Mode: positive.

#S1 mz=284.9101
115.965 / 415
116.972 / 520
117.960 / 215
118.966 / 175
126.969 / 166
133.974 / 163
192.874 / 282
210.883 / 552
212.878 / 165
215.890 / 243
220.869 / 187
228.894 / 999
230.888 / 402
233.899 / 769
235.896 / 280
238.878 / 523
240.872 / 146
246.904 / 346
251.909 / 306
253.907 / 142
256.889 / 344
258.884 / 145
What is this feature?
Reads as inorganic or metal-containing ion. RT 11.8 min.

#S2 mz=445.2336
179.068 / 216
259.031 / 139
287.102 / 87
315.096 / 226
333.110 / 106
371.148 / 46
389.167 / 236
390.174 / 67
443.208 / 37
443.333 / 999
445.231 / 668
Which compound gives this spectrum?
Tentative composition C20H39NaO7P+. RT 11.8 min.

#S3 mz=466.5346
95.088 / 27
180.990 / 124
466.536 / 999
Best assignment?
Tentative composition C32H68N+. RT 11.8 min.

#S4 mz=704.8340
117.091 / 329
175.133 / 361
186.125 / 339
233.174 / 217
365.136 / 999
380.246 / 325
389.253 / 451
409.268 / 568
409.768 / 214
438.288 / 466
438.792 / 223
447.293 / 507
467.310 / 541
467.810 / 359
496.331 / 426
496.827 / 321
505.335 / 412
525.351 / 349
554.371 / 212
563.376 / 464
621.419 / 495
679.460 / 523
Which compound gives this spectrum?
Not annotated. RT 11.8 min.

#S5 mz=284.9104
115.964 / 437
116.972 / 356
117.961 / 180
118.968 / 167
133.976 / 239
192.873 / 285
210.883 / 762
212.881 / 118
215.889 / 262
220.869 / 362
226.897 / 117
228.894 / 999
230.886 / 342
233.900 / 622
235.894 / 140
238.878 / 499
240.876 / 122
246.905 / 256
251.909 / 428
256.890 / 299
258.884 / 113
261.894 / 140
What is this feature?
Reads as inorganic or metal-containing ion. RT 11.9 min.

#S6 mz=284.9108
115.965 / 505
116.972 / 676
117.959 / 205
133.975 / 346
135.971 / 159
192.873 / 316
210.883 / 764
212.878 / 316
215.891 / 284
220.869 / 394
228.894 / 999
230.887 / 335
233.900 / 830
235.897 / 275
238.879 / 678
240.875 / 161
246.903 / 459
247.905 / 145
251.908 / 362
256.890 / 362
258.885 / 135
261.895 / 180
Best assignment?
Reads as inorganic or metal-containing ion. RT 12.0 min.

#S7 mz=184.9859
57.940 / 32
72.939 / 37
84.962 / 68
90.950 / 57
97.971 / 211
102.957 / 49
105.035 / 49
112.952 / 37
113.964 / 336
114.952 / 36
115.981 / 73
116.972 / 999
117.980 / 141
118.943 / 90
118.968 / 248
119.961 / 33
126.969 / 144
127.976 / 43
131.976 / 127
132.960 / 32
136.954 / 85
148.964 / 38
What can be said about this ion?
Reads as inorganic or metal-containing ion. RT 12.3 min.

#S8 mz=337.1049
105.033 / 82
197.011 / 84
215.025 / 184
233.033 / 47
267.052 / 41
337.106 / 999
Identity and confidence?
Tentative composition C18H18NaO5+. This scan alone may not settle the call. RT 12.3 min.

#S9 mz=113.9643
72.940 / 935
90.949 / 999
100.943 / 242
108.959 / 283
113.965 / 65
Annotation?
Reads as inorganic or metal-containing ion. RT 12.3 min.

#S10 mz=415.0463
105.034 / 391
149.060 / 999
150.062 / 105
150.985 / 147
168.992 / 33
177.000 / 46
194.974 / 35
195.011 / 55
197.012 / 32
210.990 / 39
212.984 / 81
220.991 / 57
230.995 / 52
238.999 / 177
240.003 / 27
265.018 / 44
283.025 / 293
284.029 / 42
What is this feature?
No annotation. RT 12.5 min.

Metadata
Organism or sample type: Homo sapiens
Acquired on: maXis
Preparation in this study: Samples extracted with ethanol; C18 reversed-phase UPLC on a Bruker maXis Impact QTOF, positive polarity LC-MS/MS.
Method: C18 RP-UPLC maXis Impact positive mode
Material: oral cavity swab
Clinical group: healthy late preterm infant
